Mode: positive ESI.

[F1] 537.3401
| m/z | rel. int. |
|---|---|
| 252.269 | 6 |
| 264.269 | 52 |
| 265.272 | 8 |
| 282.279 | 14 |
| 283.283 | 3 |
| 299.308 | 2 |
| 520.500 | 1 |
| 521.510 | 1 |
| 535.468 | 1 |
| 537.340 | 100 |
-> Tentative composition C28H50NaO8+. This ion alone may not settle the call. Eluted at 10.6 min.

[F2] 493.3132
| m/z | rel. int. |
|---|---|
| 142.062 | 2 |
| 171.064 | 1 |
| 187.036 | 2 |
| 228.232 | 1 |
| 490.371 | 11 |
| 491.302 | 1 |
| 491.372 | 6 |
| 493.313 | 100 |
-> Ion formula C26H46NaO7+; adduct and structure open. This ion alone may not settle the call. Eluted at 10.9 min.

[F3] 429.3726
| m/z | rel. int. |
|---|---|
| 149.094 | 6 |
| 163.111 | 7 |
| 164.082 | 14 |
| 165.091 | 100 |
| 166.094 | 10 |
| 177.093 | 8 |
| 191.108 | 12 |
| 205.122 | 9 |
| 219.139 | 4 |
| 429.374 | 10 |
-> Likely formula C29H48O2 ([M+H]+, ion C29H49O2+). Estimated probability 0.73. Eluted at 10.3 min.
Candidates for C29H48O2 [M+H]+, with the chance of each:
30% C=C(C)CCCC(C)CCCC(C)CCCC1(C)CCc2c(C)c(O)c(C)c(C)c2O1
3% C=C(C)C(CCC(C)CCCC(C)C)CCC1(C)CCc2c(C)c(O)c(C)c(C)c2O1
67% other
Assigned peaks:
m/z 163.111 C11H15O+
m/z 165.091 C10H13O2+
m/z 191.108 C12H15O2+
m/z 205.122 C13H17O2+
m/z 219.139 C14H19O2+
m/z 429.374 precursor

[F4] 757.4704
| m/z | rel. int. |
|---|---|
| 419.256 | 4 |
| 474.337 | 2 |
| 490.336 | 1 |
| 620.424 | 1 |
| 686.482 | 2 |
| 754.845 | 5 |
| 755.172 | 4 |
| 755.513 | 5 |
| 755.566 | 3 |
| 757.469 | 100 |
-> Tentative composition C38H70NaO13+. This ion alone may not settle the call. Eluted at 11.0 min.

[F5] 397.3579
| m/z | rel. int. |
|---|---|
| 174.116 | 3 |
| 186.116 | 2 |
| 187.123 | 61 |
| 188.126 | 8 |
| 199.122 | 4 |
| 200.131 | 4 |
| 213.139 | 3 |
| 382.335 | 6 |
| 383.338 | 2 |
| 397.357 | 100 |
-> Candidate ion formulas, none certain: C27H45N2+, score 0.64. If right, neutral C27H44N2, [M+H]+. Assuming C27H45N2+: fragments: 213.139 C14H17N2+, 187.123 C12H15N2+. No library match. Eluted at 10.6 min.

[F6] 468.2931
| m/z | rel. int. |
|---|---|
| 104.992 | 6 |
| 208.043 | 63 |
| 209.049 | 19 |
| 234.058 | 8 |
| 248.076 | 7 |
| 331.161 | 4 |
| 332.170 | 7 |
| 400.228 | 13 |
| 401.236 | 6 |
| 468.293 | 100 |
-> Tentative composition C23H43NNaO7+. This ion alone may not settle the call. Estimated probability 0.62. Eluted at 9.6 min.
Assigned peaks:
m/z 208.043 C4H11NNaO7+
m/z 234.058 C6H13NNaO7+
m/z 248.076 C9H14NO7+
m/z 468.293 precursor

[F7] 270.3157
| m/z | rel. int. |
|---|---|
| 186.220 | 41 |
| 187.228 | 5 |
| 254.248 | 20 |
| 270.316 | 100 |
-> Ion formula C18H40N+; adduct and structure open. A better scan would help confirm this. Eluted at 10.7 min.

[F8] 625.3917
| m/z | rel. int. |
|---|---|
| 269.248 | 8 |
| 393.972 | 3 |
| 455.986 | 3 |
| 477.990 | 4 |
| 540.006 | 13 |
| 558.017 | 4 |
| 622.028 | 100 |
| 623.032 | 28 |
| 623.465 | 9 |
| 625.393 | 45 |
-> Tentative composition C32H58NaO10+. This ion alone may not settle the call. Much of the strong signal is not assigned to this ion. Eluted at 10.3 min.

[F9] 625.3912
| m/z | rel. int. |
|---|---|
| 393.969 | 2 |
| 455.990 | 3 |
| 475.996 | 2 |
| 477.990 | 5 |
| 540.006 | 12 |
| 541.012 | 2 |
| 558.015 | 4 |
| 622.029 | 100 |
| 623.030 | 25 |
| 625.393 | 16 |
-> Tentative composition C32H58NaO10+. This ion alone may not settle the call. Much of the strong signal is not assigned to this ion. Eluted at 9.5 min.

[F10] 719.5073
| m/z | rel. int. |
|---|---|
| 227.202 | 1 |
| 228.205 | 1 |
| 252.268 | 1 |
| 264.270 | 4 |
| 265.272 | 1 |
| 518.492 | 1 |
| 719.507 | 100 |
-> Ion formula C40H72NaO9+; adduct and structure open. This ion alone may not settle the call. Eluted at 9.5 min.

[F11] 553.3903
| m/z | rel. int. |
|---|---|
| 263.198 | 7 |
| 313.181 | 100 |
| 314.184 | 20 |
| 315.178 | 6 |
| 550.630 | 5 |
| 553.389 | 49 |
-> Likely formula C30H58O5S ([M+Na]+, ion C30H58NaO5S+). Estimated probability 0.71. Eluted at 9.8 min.
Candidates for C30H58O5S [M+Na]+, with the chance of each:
37% Didodecyl 3,3'-sulphinylbispropionate, CCCCCCCCCCCCOC(=O)CC[S+]([O-])CCC(=O)OCCCCCCCCCCCC
63% other
Assigned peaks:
m/z 263.198 C15H28NaO2+
m/z 313.181 C15H30NaO3S+
m/z 553.389 precursor

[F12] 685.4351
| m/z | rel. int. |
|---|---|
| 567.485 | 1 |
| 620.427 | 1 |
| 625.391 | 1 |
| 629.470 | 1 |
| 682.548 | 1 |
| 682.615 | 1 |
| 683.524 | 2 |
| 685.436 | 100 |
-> Ion formula C42H63NaO4P+; adduct and structure open. This ion alone may not settle the call. Eluted at 10.8 min.

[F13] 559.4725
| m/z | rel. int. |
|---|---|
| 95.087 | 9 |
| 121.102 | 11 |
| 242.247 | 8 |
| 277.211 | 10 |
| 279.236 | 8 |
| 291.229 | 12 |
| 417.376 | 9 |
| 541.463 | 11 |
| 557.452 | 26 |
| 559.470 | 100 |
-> Tentative composition C36H63O4+. Eluted at 9.6 min.

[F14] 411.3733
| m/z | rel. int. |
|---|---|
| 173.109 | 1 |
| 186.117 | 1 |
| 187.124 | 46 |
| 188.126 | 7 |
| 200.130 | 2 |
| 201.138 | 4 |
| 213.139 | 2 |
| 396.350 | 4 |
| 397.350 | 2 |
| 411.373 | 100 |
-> Tentative composition C28H47N2+. A better scan would help confirm this. Estimated probability 0.80. Eluted at 11.1 min.
Assigned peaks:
m/z 187.124 C12H15N2+
m/z 213.139 C14H17N2+ loss of C14H30
m/z 411.373 precursor

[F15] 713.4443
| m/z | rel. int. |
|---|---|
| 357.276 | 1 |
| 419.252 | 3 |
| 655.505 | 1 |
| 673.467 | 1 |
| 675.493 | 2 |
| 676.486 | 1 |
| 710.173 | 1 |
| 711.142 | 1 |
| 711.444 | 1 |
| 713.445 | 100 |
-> Tentative composition C36H66NaO12+. This ion alone may not settle the call. Eluted at 10.5 min.

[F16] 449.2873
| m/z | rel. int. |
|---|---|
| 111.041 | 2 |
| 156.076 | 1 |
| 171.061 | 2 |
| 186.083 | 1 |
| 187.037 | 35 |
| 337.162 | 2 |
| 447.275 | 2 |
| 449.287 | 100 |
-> Tentatively CC(C)(C)CC(C)(C)c1ccc(OCCOCCOCCOCCOCCO)cc1 (C24H42O6, [M+Na]+). This ion alone may not settle the call. Estimated probability 0.55. Eluted at 9.8 min.
Assigned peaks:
m/z 111.041 C4H8NaO2+
m/z 337.162 C16H26NaO6+ loss of C8H16
m/z 449.287 precursor

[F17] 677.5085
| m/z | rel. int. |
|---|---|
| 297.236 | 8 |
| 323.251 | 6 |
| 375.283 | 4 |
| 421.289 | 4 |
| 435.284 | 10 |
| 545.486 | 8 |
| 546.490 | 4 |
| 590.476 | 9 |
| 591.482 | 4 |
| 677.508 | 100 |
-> Ion formula C37H70N2NaO7+; adduct and structure open. A better scan would help confirm this. Eluted at 10.0 min.

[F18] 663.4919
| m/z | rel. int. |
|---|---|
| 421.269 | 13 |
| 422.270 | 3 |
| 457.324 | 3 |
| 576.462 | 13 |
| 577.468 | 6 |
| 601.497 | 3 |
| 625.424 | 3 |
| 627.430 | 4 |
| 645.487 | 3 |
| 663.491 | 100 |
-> Tentatively Topostin D (D640), CCCCCCCCCCCCCC(CC(=O)NCC(=O)NC(CO)C(=O)O)OC(=O)CCCCCCCCCCCC(C)C or a related isomer (C36H68N2O7, [M+Na]+). A better scan would help confirm this. Estimated probability 0.50. Eluted at 9.9 min.
Candidates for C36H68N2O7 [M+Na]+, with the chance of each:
28% CC(C)CCCCCCCCCCCC(=O)OC(CCCCCCCCCCC(C)C)CC(=O)NCC(=O)NC(CO)C(=O)O
13% NAGlySer 15:0/16:0, CCCCCCCCCCCCCCC(=O)OC(CCCCCCCC)CCCCCCC(=O)NCC(=O)NC(CO)C(=O)O
10% Topostin D (D640), CCCCCCCCCCCCCC(CC(=O)NCC(=O)NC(CO)C(=O)O)OC(=O)CCCCCCCCCCCC(C)C
49% other
Assigned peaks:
m/z 421.269 C21H38N2NaO5+
m/z 457.324 C22H46N2NaO6+
m/z 663.491 precursor

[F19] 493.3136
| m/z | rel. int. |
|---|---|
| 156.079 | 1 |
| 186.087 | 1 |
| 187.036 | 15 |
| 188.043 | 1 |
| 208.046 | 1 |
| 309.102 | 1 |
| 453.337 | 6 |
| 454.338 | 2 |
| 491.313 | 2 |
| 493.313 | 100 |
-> Ion formula C26H46NaO7+; adduct and structure open. This ion alone may not settle the call. Eluted at 9.8 min.

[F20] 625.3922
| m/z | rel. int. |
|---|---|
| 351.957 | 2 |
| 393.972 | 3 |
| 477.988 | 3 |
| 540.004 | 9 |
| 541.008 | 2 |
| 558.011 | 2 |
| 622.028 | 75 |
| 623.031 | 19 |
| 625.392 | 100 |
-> Tentative composition C32H58NaO10+. This ion alone may not settle the call. Eluted at 11.2 min.

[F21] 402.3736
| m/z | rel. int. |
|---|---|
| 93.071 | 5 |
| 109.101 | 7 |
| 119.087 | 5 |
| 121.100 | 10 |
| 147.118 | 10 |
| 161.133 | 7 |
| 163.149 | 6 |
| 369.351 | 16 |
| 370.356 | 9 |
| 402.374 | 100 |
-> Tentative composition C27H48NO+. Class: Steroids and steroid derivatives. Estimated probability 0.84. Eluted at 10.1 min.
Assigned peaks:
m/z 93.071 C7H9+
m/z 109.101 C8H13+
m/z 119.087 C9H11+
m/z 147.118 C11H15+
m/z 161.133 C12H17+
m/z 163.149 C12H19+
m/z 402.374 precursor

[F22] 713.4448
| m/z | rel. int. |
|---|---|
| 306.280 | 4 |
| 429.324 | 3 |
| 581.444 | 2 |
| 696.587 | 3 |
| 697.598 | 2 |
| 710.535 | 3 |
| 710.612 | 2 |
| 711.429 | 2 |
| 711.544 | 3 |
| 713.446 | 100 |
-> Tentative composition C36H66NaO12+. This ion alone may not settle the call. Eluted at 9.8 min.

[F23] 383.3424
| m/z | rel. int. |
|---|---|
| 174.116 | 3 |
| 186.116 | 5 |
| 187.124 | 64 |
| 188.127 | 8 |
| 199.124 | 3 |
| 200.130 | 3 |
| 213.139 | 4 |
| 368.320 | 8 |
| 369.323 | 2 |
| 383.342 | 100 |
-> Tentative composition C26H43N2+. Estimated probability 0.82. Eluted at 10.4 min.
Assigned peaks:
m/z 187.124 C12H15N2+ loss of C14H28
m/z 199.124 C13H15N2+ loss of C13H28
m/z 213.139 C14H17N2+ loss of C12H26
m/z 368.320 C25H40N2+•
m/z 383.342 precursor

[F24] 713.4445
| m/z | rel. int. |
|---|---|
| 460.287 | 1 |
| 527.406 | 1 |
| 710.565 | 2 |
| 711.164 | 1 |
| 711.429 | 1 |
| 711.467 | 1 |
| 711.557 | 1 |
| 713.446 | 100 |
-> Tentative composition C36H66NaO12+. This ion alone may not settle the call. Eluted at 11.0 min.

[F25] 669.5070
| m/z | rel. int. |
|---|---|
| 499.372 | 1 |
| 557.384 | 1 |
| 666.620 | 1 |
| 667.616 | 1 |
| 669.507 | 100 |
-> Likely inorganic or metal-containing ion. A better scan would help confirm this. Estimated probability 0.78. Eluted at 10.6 min.

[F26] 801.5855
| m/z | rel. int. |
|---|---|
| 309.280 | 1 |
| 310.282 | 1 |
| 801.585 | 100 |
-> Likely formula C46H82O9 ([M+Na]+, ion C46H82NaO9+). This ion alone may not settle the call. Estimated probability 0.73. Eluted at 10.4 min.
Assigned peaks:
m/z 309.280 C20H37O2+
m/z 801.585 precursor

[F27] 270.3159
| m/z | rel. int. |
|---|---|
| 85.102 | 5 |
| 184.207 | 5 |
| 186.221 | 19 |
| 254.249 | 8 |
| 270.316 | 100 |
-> Ion formula C18H40N+; adduct and structure open. Eluted at 10.2 min.

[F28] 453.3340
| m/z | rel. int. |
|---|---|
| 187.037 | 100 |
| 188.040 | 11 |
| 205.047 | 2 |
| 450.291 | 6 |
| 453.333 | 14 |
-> Tentative composition C28H46NaO3+. Estimated probability 0.58. Eluted at 9.9 min.
Candidates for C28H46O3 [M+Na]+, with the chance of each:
11% Cc1c(O)cc2c(c1C=O)OC(C)(CCCC(C)CCCC(C)CCCC(C)C)CC2
10% Cc1cc(O)c(C=O)c2c1OC(C)(CCCC(C)CCCC(C)CCCC(C)C)CC2
6% CC(=O)c1c(O)ccc2c1OC(C)(CCCC(C)CCCC(C)CCCC(C)C)CC2
4% CC(=O)c1cc2c(cc1O)OC(C)(CCCC(C)CCCC(C)CCCC(C)C)CC2
69% other
Assigned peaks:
m/z 187.037 C9H8NaO3+
m/z 453.333 precursor

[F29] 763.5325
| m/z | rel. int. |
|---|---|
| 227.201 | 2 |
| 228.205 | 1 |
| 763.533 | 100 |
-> Likely CCCCCCCCCCCC(=O)OCCOCCOCCOCCOCCOCCOCCOCCOc1ccc(CCCCCCCC)cc1 or a close isomer (C42H76O10, [M+Na]+). This ion alone may not settle the call. Estimated probability 0.71. Eluted at 9.5 min.
Assigned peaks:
m/z 227.201 C14H27O2+
m/z 763.533 precursor

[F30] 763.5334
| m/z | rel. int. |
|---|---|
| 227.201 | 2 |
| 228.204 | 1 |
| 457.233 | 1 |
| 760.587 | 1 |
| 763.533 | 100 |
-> Likely CCCCCCCCCCCC(=O)OCCOCCOCCOCCOCCOCCOCCOCCOc1ccc(CCCCCCCC)cc1 or a close isomer (C42H76O10, [M+Na]+). This ion alone may not settle the call. Estimated probability 0.72. Eluted at 9.5 min.
Assigned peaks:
m/z 227.201 C14H27O2+
m/z 763.533 precursor

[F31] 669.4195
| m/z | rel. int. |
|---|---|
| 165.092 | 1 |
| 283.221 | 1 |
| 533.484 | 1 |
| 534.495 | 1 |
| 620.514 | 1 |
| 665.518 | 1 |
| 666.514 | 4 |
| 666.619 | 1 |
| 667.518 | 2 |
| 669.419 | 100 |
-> Tentative composition C34H62NaO11+. This ion alone may not settle the call. Eluted at 11.1 min.

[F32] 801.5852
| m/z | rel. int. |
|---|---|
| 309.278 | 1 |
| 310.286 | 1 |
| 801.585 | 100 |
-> Likely formula C46H82O9 ([M+Na]+, ion C46H82NaO9+). This ion alone may not settle the call. Estimated probability 0.73. Eluted at 10.4 min.
Assigned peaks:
m/z 309.278 C18H38NaO2+
m/z 801.585 precursor

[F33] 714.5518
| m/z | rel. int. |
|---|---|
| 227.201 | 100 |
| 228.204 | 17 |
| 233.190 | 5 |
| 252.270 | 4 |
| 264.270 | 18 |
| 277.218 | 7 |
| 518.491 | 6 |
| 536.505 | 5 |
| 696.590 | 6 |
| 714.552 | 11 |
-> Tentatively CCCCCCCCCCCC(=O)OCCOCCOCCOCCOCCOCCOCCOc1ccc(CCCCCCCC)cc1 or a related isomer (C40H72O9, [M+NH4]+). Class: Benzene and substituted derivatives. Estimated probability 0.69. Eluted at 9.5 min.
Candidates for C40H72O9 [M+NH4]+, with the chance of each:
69% CCCCCCCCCCCC(=O)OCCOCCOCCOCCOCCOCCOCCOc1ccc(CCCCCCCC)cc1
31% other
Assigned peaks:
m/z 227.201 C14H27O2+
m/z 233.190 C16H25O+
m/z 252.270 C17H34N+
m/z 264.270 C18H34N+
m/z 277.218 C18H29O2+
m/z 536.505 C34H66NO3+ loss of C6H10O6
m/z 714.552 precursor

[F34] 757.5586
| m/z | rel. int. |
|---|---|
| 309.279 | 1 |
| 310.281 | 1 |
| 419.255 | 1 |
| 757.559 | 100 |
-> Tentative composition C44H78NaO8+. This ion alone may not settle the call. Eluted at 10.4 min.

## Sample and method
Organism or sample type: Homo sapiens
Acquired on: maXis
Preparation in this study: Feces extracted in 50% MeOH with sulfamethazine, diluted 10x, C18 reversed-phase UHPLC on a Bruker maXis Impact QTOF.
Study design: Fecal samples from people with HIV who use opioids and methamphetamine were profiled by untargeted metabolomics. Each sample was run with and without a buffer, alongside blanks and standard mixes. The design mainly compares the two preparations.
Sample metadata: treatment: with buffer; extract: 50% methanol; clinical group: HIV infection with opioid and methamphetamine addiction; method: C18 RP-UHPLC, Bruker maXis Impact; material: feces
Study: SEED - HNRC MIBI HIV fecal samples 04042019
